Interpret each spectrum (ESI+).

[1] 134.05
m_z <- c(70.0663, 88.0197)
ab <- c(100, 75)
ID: Likely inorganic or metal-containing ion. A better scan would help confirm this. tR 1.4 min.

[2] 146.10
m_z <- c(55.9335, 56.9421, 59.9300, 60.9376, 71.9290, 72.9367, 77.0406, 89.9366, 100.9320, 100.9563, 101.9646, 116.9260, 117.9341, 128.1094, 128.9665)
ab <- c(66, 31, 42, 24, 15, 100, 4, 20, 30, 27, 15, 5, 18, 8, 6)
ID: Likely inorganic or metal-containing ion. tR 0.5 min.

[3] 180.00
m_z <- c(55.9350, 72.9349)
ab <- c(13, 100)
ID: Likely inorganic or metal-containing ion. A better scan would help confirm this. tR 0.5 min.

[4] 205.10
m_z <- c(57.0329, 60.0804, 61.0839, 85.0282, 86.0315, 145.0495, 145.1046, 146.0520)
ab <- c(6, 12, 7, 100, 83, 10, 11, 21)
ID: Likely inorganic or metal-containing ion. A better scan would help confirm this. tR 1.5 min.

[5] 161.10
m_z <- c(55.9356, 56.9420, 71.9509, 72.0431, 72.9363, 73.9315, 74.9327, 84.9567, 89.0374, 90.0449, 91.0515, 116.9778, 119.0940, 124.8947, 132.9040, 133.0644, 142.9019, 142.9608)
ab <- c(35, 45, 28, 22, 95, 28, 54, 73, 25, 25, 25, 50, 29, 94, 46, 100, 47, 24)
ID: Likely inorganic or metal-containing ion. A better scan would help confirm this. tR 0.5 min.

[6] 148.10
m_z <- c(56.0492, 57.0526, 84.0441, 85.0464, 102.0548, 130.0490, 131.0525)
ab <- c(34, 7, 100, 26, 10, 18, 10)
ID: Likely inorganic or metal-containing ion. A better scan would help confirm this. tR 1.1 min.

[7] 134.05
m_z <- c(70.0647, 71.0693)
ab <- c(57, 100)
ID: Likely inorganic or metal-containing ion. A better scan would help confirm this. tR 1.0 min.

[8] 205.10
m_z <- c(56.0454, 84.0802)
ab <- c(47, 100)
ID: Likely inorganic or metal-containing ion. A better scan would help confirm this. tR 1.1 min.

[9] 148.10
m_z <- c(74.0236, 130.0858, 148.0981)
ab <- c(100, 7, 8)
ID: Likely inorganic or metal-containing ion. A better scan would help confirm this. tR 1.4 min.

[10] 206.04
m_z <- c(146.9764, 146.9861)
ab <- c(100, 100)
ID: Likely inorganic or metal-containing ion. A better scan would help confirm this. tR 1.0 min.

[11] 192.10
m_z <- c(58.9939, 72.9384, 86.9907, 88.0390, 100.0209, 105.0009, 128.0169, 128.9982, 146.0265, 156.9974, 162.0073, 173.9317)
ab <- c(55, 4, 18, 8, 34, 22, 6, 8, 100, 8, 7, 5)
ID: Likely inorganic or metal-containing ion. A better scan would help confirm this. tR 1.4 min.

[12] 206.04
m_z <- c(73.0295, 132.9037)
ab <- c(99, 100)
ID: Likely inorganic or metal-containing ion. A better scan would help confirm this. tR 0.4 min.

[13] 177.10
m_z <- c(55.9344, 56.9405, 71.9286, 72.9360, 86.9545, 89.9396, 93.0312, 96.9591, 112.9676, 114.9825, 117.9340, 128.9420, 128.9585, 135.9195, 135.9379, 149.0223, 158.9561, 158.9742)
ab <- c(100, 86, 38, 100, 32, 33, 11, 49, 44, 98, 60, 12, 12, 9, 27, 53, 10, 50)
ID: Likely inorganic or metal-containing ion. tR 0.5 min.

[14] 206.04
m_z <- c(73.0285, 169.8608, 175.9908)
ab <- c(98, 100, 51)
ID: Likely inorganic or metal-containing ion. A better scan would help confirm this. tR 0.7 min.

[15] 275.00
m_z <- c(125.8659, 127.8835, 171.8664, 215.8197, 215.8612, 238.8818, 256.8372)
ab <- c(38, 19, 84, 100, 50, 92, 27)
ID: Likely inorganic or metal-containing ion. A better scan would help confirm this. tR 0.5 min.

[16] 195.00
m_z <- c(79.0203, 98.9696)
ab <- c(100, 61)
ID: Likely inorganic or metal-containing ion. A better scan would help confirm this. The spectrum may be mixed. tR 1.4 min.

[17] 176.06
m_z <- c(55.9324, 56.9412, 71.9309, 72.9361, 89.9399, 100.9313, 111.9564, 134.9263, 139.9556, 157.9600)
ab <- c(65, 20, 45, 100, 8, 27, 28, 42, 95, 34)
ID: Likely inorganic or metal-containing ion. tR 0.4 min.

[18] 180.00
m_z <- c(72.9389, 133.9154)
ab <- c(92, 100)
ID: Likely inorganic or metal-containing ion. A better scan would help confirm this. tR 0.6 min.

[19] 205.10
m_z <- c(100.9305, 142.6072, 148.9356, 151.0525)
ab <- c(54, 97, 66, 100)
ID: Likely inorganic or metal-containing ion. A better scan would help confirm this. tR 0.7 min.

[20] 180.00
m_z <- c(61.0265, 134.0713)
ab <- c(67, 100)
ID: Likely inorganic or metal-containing ion. A better scan would help confirm this. tR 1.1 min.

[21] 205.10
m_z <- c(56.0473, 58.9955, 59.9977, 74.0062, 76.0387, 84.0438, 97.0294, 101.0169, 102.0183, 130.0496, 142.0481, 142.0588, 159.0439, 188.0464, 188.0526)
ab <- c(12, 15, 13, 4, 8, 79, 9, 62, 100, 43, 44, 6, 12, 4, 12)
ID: Likely inorganic or metal-containing ion. A better scan would help confirm this. tR 1.1 min.

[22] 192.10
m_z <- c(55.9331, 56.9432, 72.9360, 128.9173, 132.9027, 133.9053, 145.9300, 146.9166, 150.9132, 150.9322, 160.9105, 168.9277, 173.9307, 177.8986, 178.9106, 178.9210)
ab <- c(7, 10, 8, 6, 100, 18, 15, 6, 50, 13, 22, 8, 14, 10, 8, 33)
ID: Likely inorganic or metal-containing ion. tR 0.5 min.

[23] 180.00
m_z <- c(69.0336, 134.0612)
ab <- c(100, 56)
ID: Likely inorganic or metal-containing ion. A better scan would help confirm this. tR 1.2 min.

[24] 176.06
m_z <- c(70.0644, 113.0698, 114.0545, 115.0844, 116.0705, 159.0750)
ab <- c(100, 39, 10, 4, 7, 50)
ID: Likely inorganic or metal-containing ion. A better scan would help confirm this. tR 1.1 min.

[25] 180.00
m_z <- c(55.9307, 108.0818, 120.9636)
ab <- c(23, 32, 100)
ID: Likely inorganic or metal-containing ion. A better scan would help confirm this. tR 0.4 min.

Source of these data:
Species: Mus musculus
Mass spectrometer: ABI Sciex 5600 TripleTOF
Sample: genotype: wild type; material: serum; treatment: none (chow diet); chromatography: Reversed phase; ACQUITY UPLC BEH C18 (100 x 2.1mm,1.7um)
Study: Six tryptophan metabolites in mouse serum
